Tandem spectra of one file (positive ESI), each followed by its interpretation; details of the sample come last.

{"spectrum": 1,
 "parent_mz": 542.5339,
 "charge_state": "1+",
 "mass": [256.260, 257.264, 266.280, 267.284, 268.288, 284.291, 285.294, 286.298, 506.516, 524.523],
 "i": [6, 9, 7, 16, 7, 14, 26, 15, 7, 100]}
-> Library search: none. No confident formula. Losses from the precursor: H2O to 524.523. It comes off at 57.3 min.

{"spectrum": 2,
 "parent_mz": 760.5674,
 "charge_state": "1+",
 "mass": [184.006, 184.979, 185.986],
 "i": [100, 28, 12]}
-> Tentative composition C42H81NO8P+. What was isolated is the M+2 isotope of that ion. It comes off at 53.9 min.

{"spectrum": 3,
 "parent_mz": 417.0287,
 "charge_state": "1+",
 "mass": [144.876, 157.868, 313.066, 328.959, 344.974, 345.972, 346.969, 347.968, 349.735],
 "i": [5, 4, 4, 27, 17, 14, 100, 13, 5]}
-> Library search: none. Candidate ion formulas, none certain: C12H15N2NaO11P+ 0.29. It comes off at 55.9 min.

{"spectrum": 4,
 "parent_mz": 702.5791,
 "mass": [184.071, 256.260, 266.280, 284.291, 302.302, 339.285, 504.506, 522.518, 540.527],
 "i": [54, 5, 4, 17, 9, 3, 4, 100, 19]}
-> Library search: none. No confident formula. Losses from the precursor: C6H10O5 to 540.527, C6H12O6 to 522.518. It comes off at 53.9 min.

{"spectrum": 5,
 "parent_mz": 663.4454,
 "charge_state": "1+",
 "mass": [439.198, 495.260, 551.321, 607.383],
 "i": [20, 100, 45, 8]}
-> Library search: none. Candidate ion formulas, none certain: C38H63O9+ 0.54. The first would be C38H62O9 as [M+H]+. Under C38H63O9+: peaks explained: 607.383 C34H55O9+, 551.321 C30H47O9+, 495.260 C26H39O9+, 439.198 C22H31O9+. It comes off at 59.0 min.

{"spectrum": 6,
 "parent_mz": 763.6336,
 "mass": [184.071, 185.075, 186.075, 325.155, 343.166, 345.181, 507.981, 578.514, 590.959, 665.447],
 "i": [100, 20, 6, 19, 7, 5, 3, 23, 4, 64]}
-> Tentative composition C42H88N2O7P+. It comes off at 52.8 min.

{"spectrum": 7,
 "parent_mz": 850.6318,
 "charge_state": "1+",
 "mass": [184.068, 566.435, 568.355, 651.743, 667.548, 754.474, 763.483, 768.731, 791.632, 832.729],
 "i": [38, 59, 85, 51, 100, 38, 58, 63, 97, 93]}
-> Likely formula C49H88NO8P ([M+H]+, ion C49H89NO8P+). Much of the strong signal is not assigned to this ion. It comes off at 55.0 min.

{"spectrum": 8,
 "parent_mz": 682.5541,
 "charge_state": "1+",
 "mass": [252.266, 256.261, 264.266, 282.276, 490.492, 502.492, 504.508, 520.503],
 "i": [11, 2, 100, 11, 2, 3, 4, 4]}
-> Reads as inorganic or metal-containing ion. A better scan would help confirm this. Confidence 0.77. It comes off at 52.5 min.

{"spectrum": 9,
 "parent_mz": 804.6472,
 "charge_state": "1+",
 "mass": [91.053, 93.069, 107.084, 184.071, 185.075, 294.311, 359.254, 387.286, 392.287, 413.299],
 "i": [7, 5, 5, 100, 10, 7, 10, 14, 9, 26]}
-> Tentative composition C45H91NO8P+. A better scan would help confirm this. It comes off at 59.8 min.

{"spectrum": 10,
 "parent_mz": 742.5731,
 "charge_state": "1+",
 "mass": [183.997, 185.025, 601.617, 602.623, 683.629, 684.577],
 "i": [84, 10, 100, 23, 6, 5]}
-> Tentative composition C42H81NO7P+. It comes off at 54.4 min.

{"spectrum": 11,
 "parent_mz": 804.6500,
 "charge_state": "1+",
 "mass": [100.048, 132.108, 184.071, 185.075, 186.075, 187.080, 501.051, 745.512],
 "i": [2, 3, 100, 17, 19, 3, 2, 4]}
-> Composition C45H91NO8P+; not identified further. It comes off at 57.7 min.

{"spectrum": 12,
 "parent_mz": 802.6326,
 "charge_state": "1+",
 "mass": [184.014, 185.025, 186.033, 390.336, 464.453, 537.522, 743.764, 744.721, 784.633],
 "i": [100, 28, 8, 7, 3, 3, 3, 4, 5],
 "annotation": ["", "", "", "C25H44NO2+", "", "", "", "", ""]}
-> Tentative composition C45H89NO8P+. Likely class: Glycerophospholipids. A better scan would help confirm this. Confidence 0.78. It comes off at 57.5 min.

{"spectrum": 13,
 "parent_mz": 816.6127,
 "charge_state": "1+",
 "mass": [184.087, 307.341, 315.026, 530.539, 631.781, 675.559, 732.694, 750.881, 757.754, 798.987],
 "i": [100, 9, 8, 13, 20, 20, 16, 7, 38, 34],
 "annotation": ["", "", "", "", "", "C42H75O6+", "", "", "", ""]}
-> Tentative composition C45H87NO9P+. A better scan would help confirm this. Confidence 0.66. It comes off at 54.0 min.

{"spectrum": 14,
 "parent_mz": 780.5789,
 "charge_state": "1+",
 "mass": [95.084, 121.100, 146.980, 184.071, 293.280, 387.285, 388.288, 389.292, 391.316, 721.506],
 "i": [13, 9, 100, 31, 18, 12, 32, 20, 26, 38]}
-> Tentative composition C45H81NO7P+. What was isolated is the M+2 isotope of that ion. It comes off at 59.7 min.

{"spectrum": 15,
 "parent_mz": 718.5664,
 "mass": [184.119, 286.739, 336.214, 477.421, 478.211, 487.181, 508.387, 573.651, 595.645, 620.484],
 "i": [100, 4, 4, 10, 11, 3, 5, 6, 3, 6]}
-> Tentative composition C40H79NO7P+. What was isolated is the M+2 isotope of that ion. It comes off at 58.5 min.

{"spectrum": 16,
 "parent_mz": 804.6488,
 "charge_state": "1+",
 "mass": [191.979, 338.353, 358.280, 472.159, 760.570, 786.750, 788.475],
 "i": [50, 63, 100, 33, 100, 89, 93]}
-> Tentative composition C45H91NO8P+. It comes off at 58.8 min.

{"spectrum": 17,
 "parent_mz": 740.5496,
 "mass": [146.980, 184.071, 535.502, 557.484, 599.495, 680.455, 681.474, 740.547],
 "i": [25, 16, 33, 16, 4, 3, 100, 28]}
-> Tentative composition C42H77NO7P+. What was isolated is the M+2 isotope of that ion. Confidence 0.57. It comes off at 55.2 min.

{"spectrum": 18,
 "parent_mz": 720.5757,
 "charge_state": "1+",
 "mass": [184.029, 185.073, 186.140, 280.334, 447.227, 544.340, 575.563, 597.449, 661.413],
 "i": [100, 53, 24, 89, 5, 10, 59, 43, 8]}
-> Tentative composition C43H78NO7+. A better scan would help confirm this. Much of the strong signal is not assigned to this ion. It comes off at 57.3 min.

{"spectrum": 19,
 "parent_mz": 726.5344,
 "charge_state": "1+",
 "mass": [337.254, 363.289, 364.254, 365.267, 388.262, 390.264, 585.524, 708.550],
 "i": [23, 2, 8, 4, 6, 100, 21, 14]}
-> Tentative composition C41H75NO7P+. What was isolated is the M+2 isotope of that ion. Confidence 0.60. It comes off at 56.7 min.

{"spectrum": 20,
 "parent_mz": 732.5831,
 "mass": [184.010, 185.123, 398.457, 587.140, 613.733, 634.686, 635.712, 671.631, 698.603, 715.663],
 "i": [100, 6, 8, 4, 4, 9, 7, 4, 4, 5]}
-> Tentative composition C41H81NO7P+. What was isolated is the M+2 isotope of that ion. It comes off at 60.7 min.

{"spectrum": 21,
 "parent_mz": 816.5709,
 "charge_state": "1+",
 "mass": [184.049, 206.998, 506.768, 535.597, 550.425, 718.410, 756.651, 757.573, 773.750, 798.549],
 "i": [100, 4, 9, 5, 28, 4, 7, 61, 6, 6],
 "annotation": ["", "", "", "", "C29H61NO6P+", "", "", "C43H82O8P+", "", ""]}
-> A weak lead: PC 36:3;O2, C44H82NO10P, [M+H]+. A better scan would help confirm this. Confidence 0.59. It comes off at 55.0 min.

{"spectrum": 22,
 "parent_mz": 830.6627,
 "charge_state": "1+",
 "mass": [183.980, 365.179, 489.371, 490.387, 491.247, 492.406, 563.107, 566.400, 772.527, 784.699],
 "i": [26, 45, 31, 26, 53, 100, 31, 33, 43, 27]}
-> A weak lead: PE 42:1, C47H92NO8P, [M+H]+. It comes off at 59.2 min.

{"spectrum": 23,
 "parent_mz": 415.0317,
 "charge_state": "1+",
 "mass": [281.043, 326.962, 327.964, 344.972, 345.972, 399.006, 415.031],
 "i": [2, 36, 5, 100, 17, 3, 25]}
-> Reads as inorganic or metal-containing ion. Confidence 0.80. It comes off at 55.8 min.

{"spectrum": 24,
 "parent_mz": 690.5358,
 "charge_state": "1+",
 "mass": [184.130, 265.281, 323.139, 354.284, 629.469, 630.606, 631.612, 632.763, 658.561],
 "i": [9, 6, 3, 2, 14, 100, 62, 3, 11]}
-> Reads as inorganic or metal-containing ion. Confidence 0.65. It comes off at 52.9 min.

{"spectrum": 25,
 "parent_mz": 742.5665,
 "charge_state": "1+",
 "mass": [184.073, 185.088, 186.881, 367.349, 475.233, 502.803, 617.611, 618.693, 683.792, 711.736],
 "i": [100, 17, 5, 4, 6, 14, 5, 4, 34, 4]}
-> Tentative composition C40H80NNaO7P+. What was isolated is the M+2 isotope of that ion. Confidence 0.51. It comes off at 53.4 min.

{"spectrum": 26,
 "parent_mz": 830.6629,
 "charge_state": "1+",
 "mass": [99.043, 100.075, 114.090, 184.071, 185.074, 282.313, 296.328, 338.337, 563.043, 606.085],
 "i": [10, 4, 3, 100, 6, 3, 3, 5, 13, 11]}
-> Tentative composition C47H93NO8P+. It comes off at 60.2 min.

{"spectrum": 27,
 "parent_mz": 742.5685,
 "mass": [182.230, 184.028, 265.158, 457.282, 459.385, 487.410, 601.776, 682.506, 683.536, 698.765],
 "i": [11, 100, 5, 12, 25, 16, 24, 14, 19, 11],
 "annotation": ["", "", "C19H21O+", "", "", "", "", "", "", ""]}
-> Tentative composition C40H82NNaO7P+. Likely class: Glycerophospholipids. A better scan would help confirm this. Confidence 0.64. It comes off at 56.5 min.

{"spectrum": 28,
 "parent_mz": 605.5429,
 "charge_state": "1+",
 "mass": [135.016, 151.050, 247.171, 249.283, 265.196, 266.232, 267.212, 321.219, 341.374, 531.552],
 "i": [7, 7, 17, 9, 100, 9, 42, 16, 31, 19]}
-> Tentative composition C39H71O4+. It comes off at 60.1 min.

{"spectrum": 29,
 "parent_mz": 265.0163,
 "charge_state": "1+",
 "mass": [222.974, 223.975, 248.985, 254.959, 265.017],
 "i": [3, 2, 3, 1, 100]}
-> Reads as inorganic or metal-containing ion. Confidence 0.80. It comes off at 55.8 min.

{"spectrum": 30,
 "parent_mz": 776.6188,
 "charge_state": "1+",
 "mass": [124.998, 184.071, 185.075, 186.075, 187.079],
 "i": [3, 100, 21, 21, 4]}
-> Tentative composition C43H87NO8P+. A better scan would help confirm this. It comes off at 55.0 min.

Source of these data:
Source: Homo sapiens
Acquired on: LTQ Orbitrap Velos
Preparation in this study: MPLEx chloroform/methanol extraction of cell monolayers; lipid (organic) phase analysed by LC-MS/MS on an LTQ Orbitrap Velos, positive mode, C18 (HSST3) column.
Study design: Human Calu-3 lung cells were infected with pandemic H1N1 influenza virus (Cal04) or mock-infected, and lipids were profiled over a time course. Five biological replicates per condition and time point were collected.
Sample metadata: method: lipidomics LC-MS/MS, positive mode, C18 column, LTQ Orbitrap Velos; strain: Calu-3; extract: MPLEx chloroform/methanol, organic phase (lipids); treatment: pandemic H1N1 influenza virus (Cal04); time: 36 h; material: cultured lung cells, lipid extract
Study: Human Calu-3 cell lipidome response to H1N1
Tags: omics, lipidomics, H7N9
Accession: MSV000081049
